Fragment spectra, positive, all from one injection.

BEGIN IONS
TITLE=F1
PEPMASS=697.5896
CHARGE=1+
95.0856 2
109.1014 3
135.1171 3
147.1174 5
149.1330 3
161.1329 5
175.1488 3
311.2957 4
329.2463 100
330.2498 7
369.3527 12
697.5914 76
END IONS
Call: C47H78NaO2+; most likely C47H78O2 as [M+Na]+. No structure assigned. Likely class: Steroids and steroid derivatives. (p = 0.95). Retention time: 28.7 min.

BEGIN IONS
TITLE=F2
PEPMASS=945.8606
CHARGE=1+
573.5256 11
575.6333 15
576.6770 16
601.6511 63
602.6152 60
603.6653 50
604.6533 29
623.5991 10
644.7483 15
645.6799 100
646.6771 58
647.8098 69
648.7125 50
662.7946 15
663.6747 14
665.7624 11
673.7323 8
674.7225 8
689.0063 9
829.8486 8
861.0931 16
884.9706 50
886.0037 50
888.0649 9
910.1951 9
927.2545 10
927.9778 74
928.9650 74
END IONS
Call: Best ion formula, uncertain: C59H113N2O6+. Another ion of the same compound would help confirm this. Retention time: 28.8 min.

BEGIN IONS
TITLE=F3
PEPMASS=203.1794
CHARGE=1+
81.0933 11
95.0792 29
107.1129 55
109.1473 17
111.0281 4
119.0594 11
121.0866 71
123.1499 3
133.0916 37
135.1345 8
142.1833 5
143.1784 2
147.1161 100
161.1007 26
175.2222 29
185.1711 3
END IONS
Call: Losses from the precursor: C4H8 to 147.1161. Best ion formula, uncertain: C15H23+. A better scan would help confirm this. Much of the strong signal is not assigned to this ion. Retention time: 28.6 min.

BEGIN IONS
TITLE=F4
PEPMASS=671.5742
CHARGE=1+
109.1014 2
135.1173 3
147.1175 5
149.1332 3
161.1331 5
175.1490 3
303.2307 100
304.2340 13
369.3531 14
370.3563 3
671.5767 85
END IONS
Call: Peaks explained: 369.3531 C27H45+, 303.2307 C18H32NaO2+. A weak lead: CE 18:2, C45H76O2, [M+Na]+. (p = 0.58). Retention time: 28.5 min.

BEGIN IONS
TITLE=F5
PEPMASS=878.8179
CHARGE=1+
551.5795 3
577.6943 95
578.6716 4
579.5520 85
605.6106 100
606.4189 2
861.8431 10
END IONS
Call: Best ion formula, uncertain: C55H108NO6+. A better scan would help confirm this. Retention time: 28.7 min.

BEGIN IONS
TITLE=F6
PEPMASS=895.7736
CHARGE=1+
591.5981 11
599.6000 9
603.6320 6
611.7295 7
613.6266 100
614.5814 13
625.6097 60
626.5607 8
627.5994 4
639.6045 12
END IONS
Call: C56H104NaO6+; most likely C56H104O6 as [M+Na]+. No structure assigned. Likely class: Glycerolipids. A better scan would help confirm this. (p = 0.92). Retention time: 28.4 min.

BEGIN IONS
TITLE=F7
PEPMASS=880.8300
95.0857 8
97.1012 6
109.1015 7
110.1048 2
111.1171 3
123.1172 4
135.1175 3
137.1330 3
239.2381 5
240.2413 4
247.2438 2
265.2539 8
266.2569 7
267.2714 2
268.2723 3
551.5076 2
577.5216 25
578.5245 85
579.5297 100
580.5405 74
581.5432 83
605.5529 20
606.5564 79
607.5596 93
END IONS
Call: Composition C55H110NO6+; not identified further. A better scan would help confirm this. Retention time: 28.7 min.

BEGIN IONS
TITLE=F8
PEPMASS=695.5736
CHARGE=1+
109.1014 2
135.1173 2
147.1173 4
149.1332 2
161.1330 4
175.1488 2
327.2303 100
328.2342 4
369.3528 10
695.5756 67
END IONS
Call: Probably CE 20:4, C47H76O2, as [M+Na]+. (p = 0.80). Retention time: 28.3 min.

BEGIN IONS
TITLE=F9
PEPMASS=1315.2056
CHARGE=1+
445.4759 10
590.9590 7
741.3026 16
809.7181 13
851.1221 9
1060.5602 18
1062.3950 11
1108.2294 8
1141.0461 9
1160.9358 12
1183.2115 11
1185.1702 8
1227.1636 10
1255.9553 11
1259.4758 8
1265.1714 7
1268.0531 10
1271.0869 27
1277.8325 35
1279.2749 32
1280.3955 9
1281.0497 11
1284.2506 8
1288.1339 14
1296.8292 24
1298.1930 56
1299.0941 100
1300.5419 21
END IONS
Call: Composition C90H156NO4+; not identified further. Another ion of the same compound would help confirm this. Much of the strong signal is not assigned to this ion. Retention time: 28.6 min.

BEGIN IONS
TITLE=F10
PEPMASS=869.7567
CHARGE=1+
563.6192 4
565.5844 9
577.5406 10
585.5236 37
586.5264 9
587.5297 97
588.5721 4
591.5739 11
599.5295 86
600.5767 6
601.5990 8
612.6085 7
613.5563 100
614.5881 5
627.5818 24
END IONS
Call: Composition C54H102NaO6+; not identified further. A better scan would help confirm this. Retention time: 28.5 min.

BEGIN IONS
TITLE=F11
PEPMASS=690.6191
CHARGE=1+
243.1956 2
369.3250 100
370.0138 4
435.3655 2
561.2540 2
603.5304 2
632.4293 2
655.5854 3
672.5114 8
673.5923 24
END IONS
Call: Losses from the precursor: NH3 to 673.5923. Best ion formula, uncertain: C47H80NO2+. Much of the strong signal is not assigned to this ion. Retention time: 28.3 min.

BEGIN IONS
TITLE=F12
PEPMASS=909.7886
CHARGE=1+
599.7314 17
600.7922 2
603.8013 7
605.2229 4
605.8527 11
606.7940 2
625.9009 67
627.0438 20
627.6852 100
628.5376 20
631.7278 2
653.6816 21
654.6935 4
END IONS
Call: Composition C57H106NaO6+; not identified further. A better scan would help confirm this. Retention time: 28.7 min.

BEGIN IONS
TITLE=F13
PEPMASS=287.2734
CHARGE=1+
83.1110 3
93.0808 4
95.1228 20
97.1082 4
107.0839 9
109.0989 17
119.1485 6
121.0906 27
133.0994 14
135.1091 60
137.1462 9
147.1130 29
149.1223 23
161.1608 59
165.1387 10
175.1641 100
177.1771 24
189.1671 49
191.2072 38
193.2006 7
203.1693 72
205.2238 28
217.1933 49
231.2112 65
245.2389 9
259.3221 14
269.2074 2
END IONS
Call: Losses from the precursor: C4H8 to 231.2112. Composition C21H35+; not identified further. A better scan would help confirm this. Much of the strong signal is not assigned to this ion. Retention time: 28.5 min.

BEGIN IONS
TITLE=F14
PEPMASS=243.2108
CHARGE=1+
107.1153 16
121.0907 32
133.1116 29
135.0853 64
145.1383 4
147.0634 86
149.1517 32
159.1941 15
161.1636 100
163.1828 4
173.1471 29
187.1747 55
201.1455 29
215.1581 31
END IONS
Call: Composition C18H27+; not identified further. A better scan would help confirm this. Much of the strong signal is not assigned to this ion. Retention time: 28.5 min.

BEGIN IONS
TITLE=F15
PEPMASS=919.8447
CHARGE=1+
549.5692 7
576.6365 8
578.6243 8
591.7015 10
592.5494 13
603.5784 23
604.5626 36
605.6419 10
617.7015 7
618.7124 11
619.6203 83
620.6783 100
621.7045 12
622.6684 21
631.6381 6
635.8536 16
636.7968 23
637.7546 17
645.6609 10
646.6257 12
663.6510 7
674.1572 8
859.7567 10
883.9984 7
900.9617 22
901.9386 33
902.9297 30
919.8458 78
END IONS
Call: Best ion formula, uncertain: C57H111N2O6+. Another ion of the same compound would help confirm this. Retention time: 28.8 min.

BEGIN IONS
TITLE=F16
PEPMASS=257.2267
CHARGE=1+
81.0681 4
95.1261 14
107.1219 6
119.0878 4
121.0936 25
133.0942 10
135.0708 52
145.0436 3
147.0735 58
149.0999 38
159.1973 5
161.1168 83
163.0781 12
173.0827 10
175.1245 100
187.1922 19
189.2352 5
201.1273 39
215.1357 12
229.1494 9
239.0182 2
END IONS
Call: Composition C19H29+; not identified further. A better scan would help confirm this. Much of the strong signal is not assigned to this ion. Retention time: 28.5 min.

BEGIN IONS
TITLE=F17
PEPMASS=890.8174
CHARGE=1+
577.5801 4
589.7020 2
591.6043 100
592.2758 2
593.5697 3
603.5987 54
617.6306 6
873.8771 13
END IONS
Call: Composition C56H108NO6+; not identified further. A better scan would help confirm this. Retention time: 28.4 min.

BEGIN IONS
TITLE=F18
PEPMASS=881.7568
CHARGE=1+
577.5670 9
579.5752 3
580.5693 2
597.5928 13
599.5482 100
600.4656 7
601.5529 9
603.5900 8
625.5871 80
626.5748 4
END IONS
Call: Composition C55H102NaO6+; not identified further. A better scan would help confirm this. Retention time: 28.3 min.

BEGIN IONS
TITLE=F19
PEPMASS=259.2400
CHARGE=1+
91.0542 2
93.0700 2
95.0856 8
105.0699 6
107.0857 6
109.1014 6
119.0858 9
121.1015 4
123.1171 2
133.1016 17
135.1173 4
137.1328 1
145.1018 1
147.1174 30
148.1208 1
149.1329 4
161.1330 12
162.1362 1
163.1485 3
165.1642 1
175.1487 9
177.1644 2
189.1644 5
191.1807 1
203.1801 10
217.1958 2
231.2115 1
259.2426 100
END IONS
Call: Small ions: 123.1171 C9H15+, 109.1014 C8H13+, 95.0856 C7H11+. Retention time: 28.6 min.

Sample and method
Organism or sample type: Homo sapiens
Acquired on: LTQ Velos ETD
Method: LC-MS/MS lipidomics, positive mode
Material: blood plasma
Data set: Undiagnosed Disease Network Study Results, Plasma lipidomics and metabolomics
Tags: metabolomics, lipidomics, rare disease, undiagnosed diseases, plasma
